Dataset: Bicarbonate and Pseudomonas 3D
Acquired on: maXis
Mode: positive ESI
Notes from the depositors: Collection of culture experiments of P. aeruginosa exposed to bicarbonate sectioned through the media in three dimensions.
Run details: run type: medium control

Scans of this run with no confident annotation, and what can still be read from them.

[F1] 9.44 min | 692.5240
97.0995 22
109.1008 31 C8H13+
111.9710 26
125.0847 24
184.0717 43 C5H15NO4P+
228.1218 20 C11H18NO4+
273.1790 22
299.2524 20
356.1446 20
370.3507 20
402.2830 22
420.3708 30
519.0018 20
537.4871 100 C34H65O4+
538.4888 28
549.4850 41 C35H65O4+
551.5009 46 C35H67O4+
634.6049 20
-> Ion formula probably C37H75NO8P+. Likely class: Glycerophospholipids.

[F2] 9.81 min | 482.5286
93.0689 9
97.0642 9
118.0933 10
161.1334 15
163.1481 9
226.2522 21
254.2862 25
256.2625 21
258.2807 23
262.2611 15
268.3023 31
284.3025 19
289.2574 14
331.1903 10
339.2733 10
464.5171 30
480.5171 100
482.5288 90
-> Ion formula C32H68NO+; adduct and structure open. A better scan would help confirm this.

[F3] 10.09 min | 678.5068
95.0865 17 C7H11+
109.0745 18
109.1015 23 C8H13+
118.0824 13
174.1029 13
184.0759 25 C12H10NO+
209.1564 13
219.1271 13
237.1406 13
243.1254 13 C15H17NO2+•
245.1629 14
272.0005 14
364.2777 15
523.4739 100 C33H63O4+
524.4734 50
537.4766 40
538.4764 15
676.4716 14
-> Probably PE 31:0, C36H72NO8P, as [M+H]+.
